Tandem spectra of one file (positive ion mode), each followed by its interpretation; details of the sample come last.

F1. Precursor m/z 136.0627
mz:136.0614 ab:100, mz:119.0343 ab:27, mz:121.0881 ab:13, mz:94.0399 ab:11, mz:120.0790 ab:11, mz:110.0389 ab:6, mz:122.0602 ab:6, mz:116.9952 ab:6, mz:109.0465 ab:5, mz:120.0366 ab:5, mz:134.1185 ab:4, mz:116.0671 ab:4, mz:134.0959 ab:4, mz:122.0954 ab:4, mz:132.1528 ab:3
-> The ion is C5H6N5+. Eluted at 0.3 min.

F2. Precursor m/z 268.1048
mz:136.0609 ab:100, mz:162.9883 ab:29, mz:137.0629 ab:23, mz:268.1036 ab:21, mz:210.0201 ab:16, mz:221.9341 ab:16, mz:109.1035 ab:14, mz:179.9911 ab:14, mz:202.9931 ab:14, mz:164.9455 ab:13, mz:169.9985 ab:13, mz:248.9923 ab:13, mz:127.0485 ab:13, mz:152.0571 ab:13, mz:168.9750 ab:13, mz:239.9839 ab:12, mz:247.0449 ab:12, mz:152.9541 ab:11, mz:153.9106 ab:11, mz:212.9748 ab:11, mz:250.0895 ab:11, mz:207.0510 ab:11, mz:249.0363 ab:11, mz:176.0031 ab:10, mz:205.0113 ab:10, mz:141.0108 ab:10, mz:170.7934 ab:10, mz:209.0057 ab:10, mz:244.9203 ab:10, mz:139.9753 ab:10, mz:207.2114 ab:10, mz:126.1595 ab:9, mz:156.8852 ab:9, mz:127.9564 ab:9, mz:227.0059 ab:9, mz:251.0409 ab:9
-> The ion is C10H14N5O4+. A better scan would help confirm this. Much of the strong signal is not assigned to this ion. Eluted at 0.4 min.

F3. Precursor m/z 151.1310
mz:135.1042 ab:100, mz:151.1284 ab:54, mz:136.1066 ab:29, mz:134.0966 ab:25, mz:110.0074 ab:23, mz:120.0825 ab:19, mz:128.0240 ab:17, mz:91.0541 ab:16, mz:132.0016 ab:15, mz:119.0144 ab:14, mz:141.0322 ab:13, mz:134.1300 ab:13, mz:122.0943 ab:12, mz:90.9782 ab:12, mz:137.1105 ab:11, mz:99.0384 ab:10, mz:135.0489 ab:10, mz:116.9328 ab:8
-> Fragments with one fitting formula: 134.1300 C5H16N3O+. Eluted at 1.8 min.

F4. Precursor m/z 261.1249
mz:261.1235 ab:100 precursor, mz:136.0757 ab:43 C8H10NO+ (C6H7NO2 lost), mz:154.0727 ab:17, mz:219.1091 ab:16, mz:107.0491 ab:12 C7H7O+ (C7H10N2O2 lost), mz:155.0807 ab:10 C7H11N2O2+ (C7H6O lost), mz:119.0503 ab:9 C8H7O+ (C6H10N2O2 lost), mz:188.1077 ab:7 C12H14NO+ (C2H3NO2 lost), mz:217.0427 ab:5, mz:217.1102 ab:5, mz:127.0860 ab:5 C6H11N2O+ (C8H6O2 lost), mz:206.9594 ab:4, mz:162.9858 ab:4, mz:168.0631 ab:4, mz:237.1208 ab:4, mz:98.0577 ab:4, mz:137.0785 ab:4, mz:147.0427 ab:4 C9H7O2+ (C5H10N2O lost), mz:139.0585 ab:4, mz:170.0712 ab:4, mz:195.1036 ab:4, mz:234.1284 ab:4, mz:179.8817 ab:4, mz:115.0829 ab:4, mz:133.0557 ab:4, mz:221.1107 ab:4, mz:190.0799 ab:3, mz:235.0551 ab:3, mz:178.9966 ab:3, mz:113.0704 ab:3 C5H9N2O+ (C9H8O2 lost), mz:156.0848 ab:3, mz:220.1145 ab:3, mz:99.0621 ab:3, mz:128.9873 ab:3, mz:205.1339 ab:3 C12H17N2O+ (C2O2 lost), mz:226.0714 ab:3
-> Tentatively cyclo(tyrosyl-prolyl), O=C1NC(Cc2ccc(O)cc2)C(=O)N2CCCC12 or a related isomer (C14H16N2O3, [M+H]+). Class: Carboxylic acids and derivatives. Eluted at 1.9 min.
Ranked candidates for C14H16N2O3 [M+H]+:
  cyclo(tyrosyl-prolyl), O=C1NC(Cc2ccc(O)cc2)C(=O)N2CCCC12 0.56
  none of these 0.44

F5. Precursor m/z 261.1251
mz:261.1245 ab:100 precursor, mz:120.0800 ab:46 C8H10N+ (C6H7NO3 lost), mz:170.0684 ab:30, mz:214.0552 ab:27, mz:196.0375 ab:20, mz:121.0819 ab:18, mz:233.1293 ab:17 C13H17N2O2+ (CO lost), mz:114.0564 ab:12 C5H8NO2+ (C9H9NO lost), mz:170.0973 ab:12 C12H12N+ (C2H5NO3 lost), mz:91.0522 ab:11 C7H7+ (C7H10N2O3 lost), mz:128.0144 ab:10, mz:105.0570 ab:8, mz:123.0296 ab:8, mz:198.0381 ab:8, mz:177.0504 ab:8, mz:93.0686 ab:7 C7H9+ (C7H8N2O3 lost), mz:173.0193 ab:7, mz:179.0314 ab:7, mz:115.0595 ab:7, mz:104.0569 ab:7, mz:219.1119 ab:6 C12H15N2O2+ (C2H2O lost), mz:130.0610 ab:6, mz:208.0627 ab:6, mz:216.1027 ab:6 C13H14NO2+ (CH3NO lost), mz:217.9586 ab:6, mz:141.0629 ab:6, mz:86.0579 ab:6, mz:203.0670 ab:6, mz:174.0208 ab:6, mz:178.0300 ab:6, mz:106.0630 ab:6, mz:242.0402 ab:5, mz:119.0709 ab:5 C5H11O3+ (C9H6N2 lost), mz:150.0588 ab:5, mz:202.9026 ab:5, mz:226.0655 ab:5
-> Ion C14H17N2O3+, likely [M+H]+ of C14H16N2O3; structure open. Eluted at 3.1 min.

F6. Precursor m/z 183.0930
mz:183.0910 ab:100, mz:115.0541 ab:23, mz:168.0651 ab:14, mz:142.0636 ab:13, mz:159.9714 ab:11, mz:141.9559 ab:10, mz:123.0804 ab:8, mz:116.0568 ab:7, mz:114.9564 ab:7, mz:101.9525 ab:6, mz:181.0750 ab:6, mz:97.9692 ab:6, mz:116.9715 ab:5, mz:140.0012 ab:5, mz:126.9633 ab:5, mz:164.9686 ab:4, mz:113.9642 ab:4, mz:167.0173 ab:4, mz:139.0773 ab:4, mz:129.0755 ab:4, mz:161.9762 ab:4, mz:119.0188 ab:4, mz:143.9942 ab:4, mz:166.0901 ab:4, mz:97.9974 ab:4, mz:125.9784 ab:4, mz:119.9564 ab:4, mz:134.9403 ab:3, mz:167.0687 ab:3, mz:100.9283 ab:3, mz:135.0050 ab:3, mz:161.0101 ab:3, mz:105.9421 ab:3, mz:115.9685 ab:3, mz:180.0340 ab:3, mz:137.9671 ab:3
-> Best ion formula, uncertain: C12H11N2+. Eluted at 3.4 min.

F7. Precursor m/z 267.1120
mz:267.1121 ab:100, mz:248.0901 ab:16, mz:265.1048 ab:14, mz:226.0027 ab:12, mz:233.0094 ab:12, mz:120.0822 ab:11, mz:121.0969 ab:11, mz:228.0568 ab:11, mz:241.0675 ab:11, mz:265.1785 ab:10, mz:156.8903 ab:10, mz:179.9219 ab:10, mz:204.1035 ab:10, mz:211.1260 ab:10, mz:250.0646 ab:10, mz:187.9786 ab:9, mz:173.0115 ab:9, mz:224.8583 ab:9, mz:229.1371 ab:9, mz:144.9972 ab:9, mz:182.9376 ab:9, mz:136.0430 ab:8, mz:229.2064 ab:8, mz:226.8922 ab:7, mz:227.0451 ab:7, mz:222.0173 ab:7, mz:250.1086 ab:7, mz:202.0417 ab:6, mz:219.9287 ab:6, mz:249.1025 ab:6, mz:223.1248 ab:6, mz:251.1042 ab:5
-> Best ion formula, uncertain: C14H16N2NaO2+. This ion alone may not settle the call. Eluted at 3.6 min.

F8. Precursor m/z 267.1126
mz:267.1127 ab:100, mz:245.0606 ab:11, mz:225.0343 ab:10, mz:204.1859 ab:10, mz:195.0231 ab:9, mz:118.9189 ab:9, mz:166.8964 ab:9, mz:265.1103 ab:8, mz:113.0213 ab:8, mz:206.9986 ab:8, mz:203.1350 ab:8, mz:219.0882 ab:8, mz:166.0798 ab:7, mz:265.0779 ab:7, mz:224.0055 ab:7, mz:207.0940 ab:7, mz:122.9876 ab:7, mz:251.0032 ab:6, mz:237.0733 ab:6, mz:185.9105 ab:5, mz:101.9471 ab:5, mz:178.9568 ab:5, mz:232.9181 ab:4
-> Best ion formula, uncertain: C14H16N2NaO2+. This ion alone may not settle the call. Eluted at 3.8 min.

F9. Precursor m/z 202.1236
mz:202.1232 ab:100 precursor, mz:174.0903 ab:99 C11H12NO+ (C2H4 lost), mz:175.0949 ab:31, mz:145.0903 ab:25, mz:146.0967 ab:10 C10H12N+ (C3H4O lost), mz:159.0701 ab:10, mz:173.0852 ab:8, mz:114.9549 ab:7, mz:71.0685 ab:7, mz:97.9718 ab:7, mz:130.0065 ab:7, mz:160.0520 ab:7, mz:116.9242 ab:6, mz:147.0968 ab:6, mz:158.9570 ab:6, mz:112.9536 ab:6, mz:146.9569 ab:6, mz:130.9659 ab:6, mz:169.0580 ab:6, mz:131.0740 ab:6, mz:160.9521 ab:6, mz:168.9674 ab:6, mz:144.0760 ab:5, mz:101.9511 ab:5, mz:130.0632 ab:5 C9H8N+ (C4H8O lost), mz:117.0706 ab:5 C9H9+ (C4H7NO lost), mz:138.9647 ab:5, mz:176.9786 ab:5, mz:97.9915 ab:5, mz:109.0953 ab:5, mz:128.9501 ab:5, mz:173.8659 ab:5, mz:199.0683 ab:5, mz:131.0000 ab:5, mz:122.9501 ab:4, mz:103.0614 ab:4
-> Ion C13H16NO+, likely [M+H]+ of C13H15NO; structure open. A better scan would help confirm this. Eluted at 3.8 min.
Ranked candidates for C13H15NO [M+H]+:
  6-ethoxy-2,4-dimethylquinoline, CCOc1ccc2nc(C)cc(C)c2c1 0.23
  none of these 0.77

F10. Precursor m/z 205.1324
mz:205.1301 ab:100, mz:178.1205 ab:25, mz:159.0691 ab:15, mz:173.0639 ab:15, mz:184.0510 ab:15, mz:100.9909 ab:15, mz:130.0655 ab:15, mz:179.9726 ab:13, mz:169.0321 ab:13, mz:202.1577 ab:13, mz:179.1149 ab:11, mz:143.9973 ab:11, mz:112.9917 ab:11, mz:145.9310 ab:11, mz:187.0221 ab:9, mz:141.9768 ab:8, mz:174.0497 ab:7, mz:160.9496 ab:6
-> The ion is C10H18N2NaO+. A better scan would help confirm this. Eluted at 4.3 min.

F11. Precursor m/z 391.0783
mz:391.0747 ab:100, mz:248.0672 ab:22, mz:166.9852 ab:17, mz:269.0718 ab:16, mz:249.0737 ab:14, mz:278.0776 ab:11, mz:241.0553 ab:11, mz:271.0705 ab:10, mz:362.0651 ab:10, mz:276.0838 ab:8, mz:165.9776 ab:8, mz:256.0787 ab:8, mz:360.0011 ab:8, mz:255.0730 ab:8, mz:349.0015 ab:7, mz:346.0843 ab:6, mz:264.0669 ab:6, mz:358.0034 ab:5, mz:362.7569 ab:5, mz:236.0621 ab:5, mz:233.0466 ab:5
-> No annotation. Eluted at 5.6 min.

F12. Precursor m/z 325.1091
mz:204.0873 ab:100 C9H18NS2+ (C3H7NO2S lost), mz:172.1155 ab:26 C9H18NS+ (C3H7NO2S2 lost), mz:205.0892 ab:18, mz:206.0826 ab:8, mz:174.1122 ab:6, mz:128.1440 ab:5 C8H18N+ (C4H7NO2S3 lost), mz:116.0544 ab:4 C5H10NS+, mz:130.0635 ab:4 C9H8N+ (C3H17NO2S3 lost)
-> Ion C12H25N2O2S3+, likely [M+H]+ of C12H24N2O2S3; structure open. Eluted at 6.0 min.
Ranked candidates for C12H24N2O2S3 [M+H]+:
  CCCCN(CCCC)C(=S)SSCC(N)C(=O)O (in silico) 0.21
  none of these 0.79

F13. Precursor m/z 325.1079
mz:204.0856 ab:100 C9H18NS2+ (C3H7NO2S lost), mz:172.1150 ab:43 C9H18NS+ (C3H7NO2S2 lost), mz:205.0879 ab:21, mz:160.9876 ab:21, mz:285.2806 ab:19, mz:128.1458 ab:16, mz:281.1830 ab:16, mz:159.0366 ab:15, mz:116.0522 ab:15 C5H10NS+, mz:239.1065 ab:14, mz:230.0389 ab:11, mz:323.0819 ab:11, mz:148.0229 ab:11, mz:179.0049 ab:11, mz:191.1380 ab:11, mz:295.0867 ab:11, mz:277.0866 ab:10 C11H21N2S3+ (CH4O2 lost), mz:317.1062 ab:10, mz:206.0785 ab:9, mz:149.0295 ab:9, mz:181.0771 ab:9 C9H13N2S+ (C3H12O2S2 lost), mz:111.1127 ab:9, mz:173.1184 ab:9, mz:325.1033 ab:9 precursor, mz:251.1391 ab:9, mz:187.1665 ab:9, mz:153.0898 ab:9 C9H13O2+ (C3H12N2S3 lost), mz:285.0810 ab:9, mz:226.9134 ab:8, mz:207.0857 ab:8 C9H19OS2+ (C3H6N2OS lost), mz:300.0405 ab:8, mz:197.0100 ab:8 C6H13OS3+ (C6H12N2O lost), mz:137.0943 ab:7 C9H13O+ (C3H12N2OS3 lost), mz:306.1175 ab:7, mz:267.2634 ab:7, mz:204.9091 ab:7
-> Ion C12H25N2O2S3+, likely [M+H]+ of C12H24N2O2S3; structure open. A better scan would help confirm this. Eluted at 6.0 min.
Ranked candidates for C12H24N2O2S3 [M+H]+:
  CCCCN(CCCC)C(=S)SSCC(N)C(=O)O (in silico) 0.17
  none of these 0.83

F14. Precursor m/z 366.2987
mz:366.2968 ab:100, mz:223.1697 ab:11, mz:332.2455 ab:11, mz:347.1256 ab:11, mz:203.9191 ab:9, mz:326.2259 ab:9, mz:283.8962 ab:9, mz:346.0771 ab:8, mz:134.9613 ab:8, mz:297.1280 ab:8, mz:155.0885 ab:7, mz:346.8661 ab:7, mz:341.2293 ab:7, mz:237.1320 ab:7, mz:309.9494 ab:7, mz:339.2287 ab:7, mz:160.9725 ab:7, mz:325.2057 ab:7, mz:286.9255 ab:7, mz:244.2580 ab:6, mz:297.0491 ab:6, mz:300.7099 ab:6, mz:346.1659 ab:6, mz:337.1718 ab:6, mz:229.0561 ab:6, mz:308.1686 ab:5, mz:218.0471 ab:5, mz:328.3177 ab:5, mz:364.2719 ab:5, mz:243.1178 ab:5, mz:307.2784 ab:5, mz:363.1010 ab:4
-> The ion is C20H41NNaO3+. This ion alone may not settle the call. Eluted at 8.7 min.

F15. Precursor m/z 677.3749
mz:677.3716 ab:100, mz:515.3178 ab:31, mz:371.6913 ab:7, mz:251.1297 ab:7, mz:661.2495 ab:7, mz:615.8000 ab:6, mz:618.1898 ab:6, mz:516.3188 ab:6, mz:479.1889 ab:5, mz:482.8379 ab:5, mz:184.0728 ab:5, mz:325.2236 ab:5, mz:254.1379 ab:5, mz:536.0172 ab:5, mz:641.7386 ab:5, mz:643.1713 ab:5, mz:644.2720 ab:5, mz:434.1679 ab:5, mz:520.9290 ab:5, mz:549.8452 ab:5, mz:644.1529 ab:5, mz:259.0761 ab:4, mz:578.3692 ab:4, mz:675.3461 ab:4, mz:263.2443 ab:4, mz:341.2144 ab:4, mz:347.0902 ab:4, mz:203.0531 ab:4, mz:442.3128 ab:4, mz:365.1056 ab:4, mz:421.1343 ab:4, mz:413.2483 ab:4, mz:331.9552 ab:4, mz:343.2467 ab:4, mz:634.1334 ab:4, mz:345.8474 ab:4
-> Precursor loses C6H10O5 to 515.3178. Eluted at 8.8 min.

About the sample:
Sample origin: Streptococcus mitis
MS platform: maXis
Run details: material: biofilm extract
Dataset: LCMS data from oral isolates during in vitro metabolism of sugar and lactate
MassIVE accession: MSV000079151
